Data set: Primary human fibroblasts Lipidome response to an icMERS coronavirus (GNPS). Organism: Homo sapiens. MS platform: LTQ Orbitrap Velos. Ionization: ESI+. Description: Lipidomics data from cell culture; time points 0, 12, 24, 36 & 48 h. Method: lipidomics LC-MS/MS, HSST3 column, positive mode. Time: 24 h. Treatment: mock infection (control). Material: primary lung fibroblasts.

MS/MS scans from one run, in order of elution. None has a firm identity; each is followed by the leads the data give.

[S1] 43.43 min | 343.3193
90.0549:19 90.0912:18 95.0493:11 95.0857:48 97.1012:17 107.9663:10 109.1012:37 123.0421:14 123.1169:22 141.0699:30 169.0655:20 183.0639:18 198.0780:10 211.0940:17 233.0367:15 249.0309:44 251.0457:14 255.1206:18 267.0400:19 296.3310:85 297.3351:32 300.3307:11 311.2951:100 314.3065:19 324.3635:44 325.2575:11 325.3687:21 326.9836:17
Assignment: Tentatively 2-methoxyethyl octadecanoate, CCCCCCCCCCCCCCCCCC(=O)OCCOC or a related isomer (C21H42O3, [M+H]+).

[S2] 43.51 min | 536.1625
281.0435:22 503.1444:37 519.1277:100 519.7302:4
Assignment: Reads as siloxane background ion. A better scan would help confirm this. (p = 0.93)

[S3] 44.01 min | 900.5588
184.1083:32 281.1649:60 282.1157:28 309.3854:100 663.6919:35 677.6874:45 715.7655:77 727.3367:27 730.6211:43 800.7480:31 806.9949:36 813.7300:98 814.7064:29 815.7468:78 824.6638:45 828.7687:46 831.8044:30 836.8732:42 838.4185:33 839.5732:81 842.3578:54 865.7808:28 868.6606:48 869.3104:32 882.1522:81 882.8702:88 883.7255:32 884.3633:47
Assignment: Ion formula probably C47H83NO13P+. Another ion of the same compound would help confirm this. Much of the strong signal is not assigned to this ion.

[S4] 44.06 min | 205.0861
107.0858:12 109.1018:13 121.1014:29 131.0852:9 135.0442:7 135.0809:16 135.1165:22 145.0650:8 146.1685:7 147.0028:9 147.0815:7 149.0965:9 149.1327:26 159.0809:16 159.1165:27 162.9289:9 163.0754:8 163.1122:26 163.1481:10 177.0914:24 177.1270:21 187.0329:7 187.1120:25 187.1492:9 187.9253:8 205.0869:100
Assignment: Ion formula probably C12H13O3+.

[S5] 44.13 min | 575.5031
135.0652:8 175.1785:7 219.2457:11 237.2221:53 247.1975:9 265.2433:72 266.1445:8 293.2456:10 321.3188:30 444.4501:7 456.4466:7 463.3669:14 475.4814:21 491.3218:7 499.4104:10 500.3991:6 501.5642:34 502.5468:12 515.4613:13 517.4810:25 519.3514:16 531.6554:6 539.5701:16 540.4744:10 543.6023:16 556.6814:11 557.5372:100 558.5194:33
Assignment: Ion formula probably C37H67O4+. A better scan would help confirm this.

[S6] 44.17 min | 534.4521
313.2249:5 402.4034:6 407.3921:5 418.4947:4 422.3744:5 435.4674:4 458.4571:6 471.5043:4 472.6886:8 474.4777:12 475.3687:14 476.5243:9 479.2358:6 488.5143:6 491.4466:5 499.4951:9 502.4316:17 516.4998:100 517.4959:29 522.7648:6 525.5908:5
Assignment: Ion formula probably C33H60NO4+. A better scan would help confirm this.

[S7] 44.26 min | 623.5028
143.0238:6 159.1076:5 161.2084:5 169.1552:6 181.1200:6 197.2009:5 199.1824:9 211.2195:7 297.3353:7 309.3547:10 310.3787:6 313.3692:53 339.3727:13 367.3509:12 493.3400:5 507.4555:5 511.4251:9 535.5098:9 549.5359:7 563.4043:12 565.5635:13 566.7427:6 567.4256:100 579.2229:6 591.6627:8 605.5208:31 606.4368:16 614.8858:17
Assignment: Composition C41H67O4+; not identified further. A better scan would help confirm this. Much of the strong signal is not assigned to this ion.

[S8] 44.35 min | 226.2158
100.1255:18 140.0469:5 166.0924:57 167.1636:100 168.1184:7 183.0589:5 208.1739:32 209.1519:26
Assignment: Ion formula probably C14H28NO+. A better scan would help confirm this. Much of the strong signal is not assigned to this ion.

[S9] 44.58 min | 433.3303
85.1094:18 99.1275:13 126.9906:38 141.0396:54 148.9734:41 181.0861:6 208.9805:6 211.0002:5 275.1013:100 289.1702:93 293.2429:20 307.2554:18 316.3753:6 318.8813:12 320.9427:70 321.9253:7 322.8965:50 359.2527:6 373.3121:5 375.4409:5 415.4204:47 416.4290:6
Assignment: Ion formula probably C27H45O4+. A better scan would help confirm this. Much of the strong signal is not assigned to this ion.

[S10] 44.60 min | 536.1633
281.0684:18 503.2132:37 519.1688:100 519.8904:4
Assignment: Reads as siloxane background ion. A better scan would help confirm this. (p = 0.93)

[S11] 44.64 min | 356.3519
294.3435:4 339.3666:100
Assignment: Ion formula probably C22H46NO2+. Much of the strong signal is not assigned to this ion.

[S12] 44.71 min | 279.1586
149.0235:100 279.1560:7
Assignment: Tentatively Dibutyl phthalate, CCCCOC(=O)c1ccccc1C(=O)OCCCC or a related isomer (C16H22O4, [M+H]+). Likely class: Benzene and substituted derivatives. (p = 0.52).
Candidates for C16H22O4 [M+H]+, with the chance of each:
Dibutyl phthalate, CCCCOC(=O)c1ccccc1C(=O)OCCCC 0.52
Diisobutyl phthalate, CC(C)COC(=O)c1ccccc1C(=O)OCC(C)C 0.07
MEHP, CCCCC(CC)COC(=O)c1ccccc1C(=O)O 0.05
not listed 0.36
Peaks:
149.0235 C8H5O3+

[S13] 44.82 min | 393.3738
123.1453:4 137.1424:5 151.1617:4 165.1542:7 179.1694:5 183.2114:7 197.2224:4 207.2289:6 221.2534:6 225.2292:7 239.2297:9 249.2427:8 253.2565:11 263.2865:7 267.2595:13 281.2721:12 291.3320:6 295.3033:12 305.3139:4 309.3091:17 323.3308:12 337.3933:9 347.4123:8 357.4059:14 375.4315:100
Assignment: Ion formula probably C26H49O2+. A better scan would help confirm this. Much of the strong signal is not assigned to this ion.

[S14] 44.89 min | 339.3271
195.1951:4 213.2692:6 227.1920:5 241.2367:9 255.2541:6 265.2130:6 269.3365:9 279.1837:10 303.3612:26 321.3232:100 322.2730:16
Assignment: Ion formula probably C22H43O2+. Another ion of the same compound would help confirm this. Much of the strong signal is not assigned to this ion.

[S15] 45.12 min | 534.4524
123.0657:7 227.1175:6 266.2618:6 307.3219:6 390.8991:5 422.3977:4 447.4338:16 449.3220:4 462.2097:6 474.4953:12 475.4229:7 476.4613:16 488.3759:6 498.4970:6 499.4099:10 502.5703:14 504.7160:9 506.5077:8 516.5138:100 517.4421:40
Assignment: Ion formula probably C33H60NO4+. A better scan would help confirm this. Much of the strong signal is not assigned to this ion.

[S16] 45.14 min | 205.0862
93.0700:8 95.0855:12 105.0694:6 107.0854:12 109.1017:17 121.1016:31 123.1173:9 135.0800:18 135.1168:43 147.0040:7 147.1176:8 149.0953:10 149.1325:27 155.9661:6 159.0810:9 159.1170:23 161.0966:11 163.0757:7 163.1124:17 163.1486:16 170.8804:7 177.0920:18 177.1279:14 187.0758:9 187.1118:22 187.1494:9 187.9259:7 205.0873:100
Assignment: Composition C12H13O3+; not identified further. A better scan would help confirm this.

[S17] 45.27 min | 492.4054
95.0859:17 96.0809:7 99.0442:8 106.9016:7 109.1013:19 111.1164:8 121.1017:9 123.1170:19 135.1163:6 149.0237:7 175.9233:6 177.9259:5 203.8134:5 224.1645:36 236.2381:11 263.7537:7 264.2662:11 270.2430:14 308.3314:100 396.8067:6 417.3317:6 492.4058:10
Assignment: Ion formula probably C30H54NO4+. This spectrum alone may not be enough to confirm it. (p = 0.51).
Peaks:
492.4058 precursor
308.3314 C21H42N+
270.2430 C16H32NO2+
236.2381 C16H30N+
224.1645 C13H22NO2+
149.0237 C8H5O3+
135.1163 C10H15+
123.1170 C9H15+
121.1017 C9H13+
111.1164 C8H15+
109.1013 C8H13+
99.0442 C5H7O2+
95.0859 C7H11+

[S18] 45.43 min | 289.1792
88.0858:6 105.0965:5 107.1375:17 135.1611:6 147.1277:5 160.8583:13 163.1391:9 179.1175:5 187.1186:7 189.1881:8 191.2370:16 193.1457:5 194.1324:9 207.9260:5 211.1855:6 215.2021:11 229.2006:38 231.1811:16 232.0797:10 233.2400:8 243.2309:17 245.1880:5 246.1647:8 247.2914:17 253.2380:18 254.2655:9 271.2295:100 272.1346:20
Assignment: Ion formula probably C18H25O3+. A better scan would help confirm this. Much of the strong signal is not assigned to this ion.

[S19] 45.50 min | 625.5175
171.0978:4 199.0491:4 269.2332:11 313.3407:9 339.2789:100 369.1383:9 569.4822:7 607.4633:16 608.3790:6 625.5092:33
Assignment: Composition C41H69O4+; not identified further. A better scan would help confirm this. Much of the strong signal is not assigned to this ion.
